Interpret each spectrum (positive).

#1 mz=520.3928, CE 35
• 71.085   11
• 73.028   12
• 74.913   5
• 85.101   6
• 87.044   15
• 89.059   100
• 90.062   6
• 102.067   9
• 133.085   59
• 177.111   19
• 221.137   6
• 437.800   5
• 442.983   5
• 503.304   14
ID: Tentative formulas, best first: C26H54N3O7+ (score 0.10, explains 76%). The spectrum may be mixed. Retention 1.9 min.

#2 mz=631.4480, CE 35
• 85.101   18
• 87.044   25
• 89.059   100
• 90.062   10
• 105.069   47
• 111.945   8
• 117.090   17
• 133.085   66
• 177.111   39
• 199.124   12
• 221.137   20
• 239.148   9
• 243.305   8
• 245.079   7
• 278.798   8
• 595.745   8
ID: Unknown. Retention 1.9 min.

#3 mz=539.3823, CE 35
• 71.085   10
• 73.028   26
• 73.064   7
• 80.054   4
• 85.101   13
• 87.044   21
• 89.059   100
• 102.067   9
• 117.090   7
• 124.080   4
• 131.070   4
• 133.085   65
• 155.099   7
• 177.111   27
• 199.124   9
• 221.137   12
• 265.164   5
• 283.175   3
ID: No annotation. The spectrum may be mixed. Retention 1.9 min.

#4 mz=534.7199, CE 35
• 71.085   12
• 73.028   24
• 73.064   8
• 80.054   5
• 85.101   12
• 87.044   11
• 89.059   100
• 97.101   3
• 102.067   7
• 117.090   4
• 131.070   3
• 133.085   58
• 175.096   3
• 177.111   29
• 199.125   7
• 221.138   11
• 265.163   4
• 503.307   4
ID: No annotation. The spectrum may be mixed. Retention 1.9 min.

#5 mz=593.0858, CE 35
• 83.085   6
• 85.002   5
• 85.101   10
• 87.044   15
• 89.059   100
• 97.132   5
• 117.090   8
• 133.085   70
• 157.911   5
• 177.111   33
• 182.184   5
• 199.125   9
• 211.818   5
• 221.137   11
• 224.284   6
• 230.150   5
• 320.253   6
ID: No annotation. The spectrum may be mixed. Retention 1.9 min.

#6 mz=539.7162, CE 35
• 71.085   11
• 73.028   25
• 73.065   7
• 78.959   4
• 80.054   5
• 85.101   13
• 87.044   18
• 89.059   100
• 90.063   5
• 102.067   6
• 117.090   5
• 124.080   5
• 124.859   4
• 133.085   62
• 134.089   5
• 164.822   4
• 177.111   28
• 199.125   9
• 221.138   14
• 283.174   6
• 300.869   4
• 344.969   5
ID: Unknown. The spectrum may be mixed. Retention 1.9 min.

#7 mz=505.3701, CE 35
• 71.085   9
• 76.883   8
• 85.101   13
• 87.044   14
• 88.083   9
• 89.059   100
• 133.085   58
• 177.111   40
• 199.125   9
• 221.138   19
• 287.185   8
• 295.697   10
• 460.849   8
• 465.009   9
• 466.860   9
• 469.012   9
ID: Tentative composition C30H50NO5+. What was isolated is the M+1 isotope of that ion. Confidence 0.54. Retention 1.9 min.

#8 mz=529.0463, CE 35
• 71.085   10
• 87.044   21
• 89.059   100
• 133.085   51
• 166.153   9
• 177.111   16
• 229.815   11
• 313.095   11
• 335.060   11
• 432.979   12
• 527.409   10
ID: No confident match or formula. Retention 2.0 min.

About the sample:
Source: Homo sapiens
MS platform: Obitrap ID-X Tribrid
Run details: material: tibial bone; method: HILIC, positive ESI, metabolomics; clinical group: deceased body donor; time: 834 days post-mortem; decomposition stage: Skeletonised
Dataset: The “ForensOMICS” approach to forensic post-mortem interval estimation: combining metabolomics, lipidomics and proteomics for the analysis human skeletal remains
